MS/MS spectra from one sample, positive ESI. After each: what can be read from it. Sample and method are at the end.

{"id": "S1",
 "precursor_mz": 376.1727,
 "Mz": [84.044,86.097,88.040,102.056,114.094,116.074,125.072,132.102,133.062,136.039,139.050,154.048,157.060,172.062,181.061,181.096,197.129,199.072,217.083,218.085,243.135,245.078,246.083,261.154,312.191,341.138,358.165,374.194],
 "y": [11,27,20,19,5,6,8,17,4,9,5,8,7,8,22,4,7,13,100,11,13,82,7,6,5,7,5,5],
 "assignment": ["C4H6NO+","C5H12N+","C3H6NO2+","C4H8NO2+","","","C6H9N2O+","C6H14NO2+","","C7H6NO2+","C6H7N2O2+","","","C7H10NO4+","C8H9N2O3+","","C10H17N2O2+","C8H11N2O4+","C8H13N2O5+","","C11H19N2O4+","C9H13N2O6+","","","","","",""]}
Result: Tentatively Asp-Ile-Glu, CCC(C)C(NC(=O)C(N)CC(=O)O)C(=O)NC(CCC(=O)O)C(=O)O or a related isomer (C15H25N3O8, [M+H]+). (p = 0.50). tR 62 s.

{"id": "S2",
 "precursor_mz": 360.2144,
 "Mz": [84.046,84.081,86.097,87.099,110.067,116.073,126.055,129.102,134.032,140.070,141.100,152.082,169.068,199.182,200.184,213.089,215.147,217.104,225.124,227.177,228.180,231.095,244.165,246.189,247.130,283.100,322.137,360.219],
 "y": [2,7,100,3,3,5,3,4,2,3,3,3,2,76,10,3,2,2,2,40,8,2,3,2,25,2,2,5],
 "assignment": ["","C5H10N+","C5H12N+","","","","","C6H13N2O+","","","","","","C11H23N2O+","","","","","","C12H23N2O2+","","","","","C10H19N2O5+","","",""]}
Result: C16H30N3O6+; most likely C16H29N3O6 as [M+H]+. No structure assigned. (p = 0.95). tR 66 s.
Possible structures for C16H29N3O6 [M+H]+ (probability): Ile-Ile-Asp, CCC(C)C(N)C(=O)NC(C(=O)NC(CC(=O)O)C(=O)O)C(C)CC (0.11); Ile-Leu-Asp, CCC(C)C(N)C(=O)NC(CC(C)C)C(=O)NC(CC(=O)O)C(=O)O (0.09); Leu-Ile-Asp, CCC(C)C(NC(=O)C(N)CC(C)C)C(=O)NC(CC(=O)O)C(=O)O (0.08); Leu-Leu-Asp, CC(C)CC(N)C(=O)NC(CC(C)C)C(=O)NC(CC(=O)O)C(=O)O (0.06); something else (0.66)

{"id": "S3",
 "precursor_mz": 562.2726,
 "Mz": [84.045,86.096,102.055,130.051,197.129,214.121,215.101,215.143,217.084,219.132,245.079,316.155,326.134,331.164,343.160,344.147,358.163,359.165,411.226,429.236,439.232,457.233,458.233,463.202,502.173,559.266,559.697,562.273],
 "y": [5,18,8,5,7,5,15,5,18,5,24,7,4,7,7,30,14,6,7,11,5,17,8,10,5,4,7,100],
 "assignment": ["C4H6NO+","","C4H8NO2+","C5H8NO3+","C10H17N2O2+","","C7H13N5O3+•","","C8H13N2O5+","","C9H13N2O6+","","C14H20N3O6+","","","C14H22N3O7+","C15H24N3O7+","","","","C18H35N2O10+","C20H33N4O8+","","C18H31N4O10+ (C5H9NO lost)","","","","C23H40N5O11+ precursor"]}
Result: C23H40N5O11+; most likely C23H39N5O11 as [M+H]+. No structure assigned. This scan alone may not settle the call. (p = 0.86). tR 69 s.

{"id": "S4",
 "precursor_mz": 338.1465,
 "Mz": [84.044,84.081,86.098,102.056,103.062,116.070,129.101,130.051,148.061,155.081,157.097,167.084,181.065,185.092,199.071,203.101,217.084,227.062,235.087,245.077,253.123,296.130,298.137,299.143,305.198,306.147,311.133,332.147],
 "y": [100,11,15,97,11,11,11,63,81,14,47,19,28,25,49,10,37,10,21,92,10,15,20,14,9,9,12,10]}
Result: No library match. No confident formula. Small ions: 102.056 C4H8NO2+, 84.081 C5H10N+, 84.044 C4H6NO+. Possible markers: 84.044 (glutamate or glutamine fragment). tR 72 s.

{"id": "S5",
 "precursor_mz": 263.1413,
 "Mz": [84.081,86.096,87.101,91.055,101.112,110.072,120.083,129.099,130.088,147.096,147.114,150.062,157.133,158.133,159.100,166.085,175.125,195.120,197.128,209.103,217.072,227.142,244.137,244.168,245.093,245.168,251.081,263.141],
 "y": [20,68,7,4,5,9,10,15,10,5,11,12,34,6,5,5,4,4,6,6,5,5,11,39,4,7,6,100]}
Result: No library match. No confident formula. Small ions: 91.055 C7H7+, 86.096 C5H12N+, 84.081 C5H10N+. Possible markers: 86.096 (leucine or isoleucine immonium), 84.081 (lysine or pipecolate immonium). tR 74 s.

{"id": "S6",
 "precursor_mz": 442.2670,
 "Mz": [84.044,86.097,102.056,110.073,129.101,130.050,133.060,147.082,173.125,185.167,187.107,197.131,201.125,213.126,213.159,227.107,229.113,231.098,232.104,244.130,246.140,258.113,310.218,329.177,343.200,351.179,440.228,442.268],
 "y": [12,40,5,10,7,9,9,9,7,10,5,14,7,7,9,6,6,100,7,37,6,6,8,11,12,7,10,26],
 "assignment": ["C4H6NO+","C5H12N+","C4H8NO2+","","","C5H8NO3+","","C10H11O+","","","","","C9H17N2O3+","","","C15H15O2+","","C9H15N2O5+","","C10H18N3O4+","","","","","C15H27N4O5+ (C5H9NO lost)","","","C20H36N5O6+ precursor"]}
Result: C20H36N5O6+; most likely C20H35N5O6 as [M+H]+. No structure assigned. This scan alone may not settle the call. (p = 0.91). tR 82 s.

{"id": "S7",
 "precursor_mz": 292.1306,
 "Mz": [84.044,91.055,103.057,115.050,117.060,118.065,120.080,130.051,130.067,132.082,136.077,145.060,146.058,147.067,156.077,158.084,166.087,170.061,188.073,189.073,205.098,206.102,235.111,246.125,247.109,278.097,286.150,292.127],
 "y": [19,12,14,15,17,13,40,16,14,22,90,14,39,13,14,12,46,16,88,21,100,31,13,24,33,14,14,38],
 "assignment": ["C4H6NO+","C7H7+","","C4H7N2O2+","","C8H8N+","C8H10N+","C5H8NO3+","C9H8N+","C9H10N+","C8H10NO+","C5H9N2O3+","","C6H11O4+","C6H10N3O2+","C10H10N2+•","C9H12NO2+","C11H8NO+","","","C11H13N2O2+ (C3H5NO2 lost)","","","C13H16N3O2+ (CH2O2 lost)","C13H15N2O3+ (CH3NO lost)","","",""]}
Result: Tentatively NC(CO)C(=O)NC(Cc1c[nH]c2ccccc12)C(=O)O or a related isomer (C14H17N3O4, [M+H]+). Class: Carboxylic acids and derivatives. (p = 0.69). tR 87 s.
Possible structures for C14H17N3O4 [M+H]+ (probability): NC(CO)C(=O)NC(Cc1c[nH]c2ccccc12)C(=O)O (0.69); NC(COC(=O)C(N)Cc1c[nH]c2ccccc12)C(=O)O (0.04); something else (0.27)

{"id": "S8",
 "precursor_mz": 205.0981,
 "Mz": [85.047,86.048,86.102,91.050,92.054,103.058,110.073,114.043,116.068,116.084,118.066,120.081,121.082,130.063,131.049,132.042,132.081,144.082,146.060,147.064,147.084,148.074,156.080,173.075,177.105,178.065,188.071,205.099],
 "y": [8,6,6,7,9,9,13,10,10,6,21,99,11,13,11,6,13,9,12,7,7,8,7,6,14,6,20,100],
 "assignment": ["","","","C2H7N2O2+","","","","","","","C8H8N+ (C3H5NO2 lost)","C8H10N+ (C3H3NO2 lost)","","","C9H7O+ (C2H6N2O lost)","","C9H10N+ (C2H3NO2 lost)","C10H10N+ (CH3NO2 lost)","C9H8NO+ (C2H5NO lost)","","","","","","","","C11H10NO2+ (NH3 lost)","C11H13N2O2+ precursor"]}
Result: C11H13N2O2+; most likely C11H12N2O2 as [M+H]+. No structure assigned. (p = 0.88). tR 87 s.

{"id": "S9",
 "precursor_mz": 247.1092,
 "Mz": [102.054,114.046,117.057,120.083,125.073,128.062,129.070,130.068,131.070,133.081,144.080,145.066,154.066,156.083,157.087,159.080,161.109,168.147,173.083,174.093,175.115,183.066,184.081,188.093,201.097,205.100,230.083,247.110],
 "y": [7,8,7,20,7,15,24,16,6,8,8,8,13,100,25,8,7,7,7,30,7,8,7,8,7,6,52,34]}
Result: Best ion formula, uncertain: C13H15N2O3+. tR 87 s.

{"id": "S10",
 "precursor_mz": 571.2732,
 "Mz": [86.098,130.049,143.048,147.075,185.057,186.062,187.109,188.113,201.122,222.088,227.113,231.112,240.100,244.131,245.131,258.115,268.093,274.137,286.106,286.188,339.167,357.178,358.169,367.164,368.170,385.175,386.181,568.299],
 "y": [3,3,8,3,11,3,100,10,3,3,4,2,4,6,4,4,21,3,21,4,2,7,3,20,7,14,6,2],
 "assignment": ["","","","","","","C8H15N2O3+","","","","","","","C10H18N3O4+","C14H17N2O2+","C15H16NO3+","C11H14N3O5+","","","C12H24N5O3+","","","","C16H23N4O6+","","","",""]}
Result: C24H39N6O10+; most likely C24H38N6O10 as [M+H]+. No structure assigned. (p = 0.79). tR 88 s.

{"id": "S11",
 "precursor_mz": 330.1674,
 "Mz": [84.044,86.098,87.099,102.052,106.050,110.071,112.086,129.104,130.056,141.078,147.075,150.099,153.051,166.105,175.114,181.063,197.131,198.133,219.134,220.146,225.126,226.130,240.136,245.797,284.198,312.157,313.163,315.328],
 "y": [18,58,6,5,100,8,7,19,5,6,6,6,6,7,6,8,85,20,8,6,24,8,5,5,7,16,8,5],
 "assignment": ["C4H6NO+","C5H12N+","","","C3H8NO3+","","","","","","","","C3H9N2O5+","","","","","","C9H19N2O4+","C12H18N3O+","","","C11H18N3O3+ (C3H6O3 lost)","","","C14H22N3O5+ (H2O lost)","",""]}
Result: Best ion formula, uncertain: C14H24N3O6+. This scan alone may not settle the call. (p = 0.82). tR 89 s.

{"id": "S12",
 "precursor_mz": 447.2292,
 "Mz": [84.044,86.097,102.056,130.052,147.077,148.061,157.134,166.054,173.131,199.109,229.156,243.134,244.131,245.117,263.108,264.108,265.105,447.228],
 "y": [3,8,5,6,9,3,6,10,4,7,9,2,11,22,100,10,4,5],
 "assignment": ["","C5H12N+","C4H8NO2+","","C5H11N2O3+","","C8H17N2O+","C5H12NO3S+","","C9H15N2O3+","C11H21N2O3+","","C10H18N3O4+","C15H17O3+","C10H19N2O4S+","","","C19H35N4O6S+ precursor"]}
Result: Best ion formula, uncertain: C19H35N4O6S+. (p = 0.63). tR 91 s.

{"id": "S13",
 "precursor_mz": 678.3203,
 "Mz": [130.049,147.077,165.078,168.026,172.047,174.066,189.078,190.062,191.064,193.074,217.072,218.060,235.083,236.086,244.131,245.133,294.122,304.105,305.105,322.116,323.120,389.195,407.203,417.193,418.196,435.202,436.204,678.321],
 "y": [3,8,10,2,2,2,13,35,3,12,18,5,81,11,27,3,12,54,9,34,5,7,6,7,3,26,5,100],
 "assignment": ["","C5H11N2O3+","C7H9N4O+","","","","C9H9N4O+","C9H8N3O2+","","C8H9N4O2+","","","","","","","","","","","","","","","","","","C29H44N9O10+ precursor"]}
Result: Best ion formula, uncertain: C29H44N9O10+. (p = 0.84). tR 92 s.

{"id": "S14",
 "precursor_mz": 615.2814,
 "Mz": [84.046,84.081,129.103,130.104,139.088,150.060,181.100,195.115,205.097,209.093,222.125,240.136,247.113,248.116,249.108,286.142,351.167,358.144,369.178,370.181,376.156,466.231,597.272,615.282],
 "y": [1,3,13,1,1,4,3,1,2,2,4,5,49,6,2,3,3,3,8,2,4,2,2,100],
 "assignment": ["","C5H10N+","C6H13N2O+","","","C5H12NO2S+","","","","C10H13N2O3+","C11H16N3O2+","C11H18N3O3+","","","","C12H20N3O5+","","","C16H25N4O6+","","","","C26H41N6O8S+ (H2O lost)","C26H43N6O9S+ precursor"]}
Result: C26H43N6O9S+; most likely C26H42N6O9S as [M+H]+. No structure assigned. (p = 0.79). tR 94 s.

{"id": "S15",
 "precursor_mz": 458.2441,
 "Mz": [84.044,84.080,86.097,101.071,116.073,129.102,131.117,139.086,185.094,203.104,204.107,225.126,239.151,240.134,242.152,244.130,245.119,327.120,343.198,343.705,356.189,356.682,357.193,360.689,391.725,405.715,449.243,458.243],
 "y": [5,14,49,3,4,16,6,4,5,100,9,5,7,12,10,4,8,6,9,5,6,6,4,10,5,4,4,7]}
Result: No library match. No confident formula. Small ions: 86.097 C5H12N+, 84.080 C5H10N+. Possible markers: 86.097 (leucine or isoleucine immonium). tR 94 s.

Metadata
Organism or sample type: Escherichia coli
Instrument: maXis 4G
Preparation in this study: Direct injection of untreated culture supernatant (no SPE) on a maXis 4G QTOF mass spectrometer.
Run details: setting: American Gut bloom isolates; material: culture supernatant; extract: untreated, no SPE; method: direct injection, maXis 4G
Title: AMG Bloom Attack untreated supernatant
Repository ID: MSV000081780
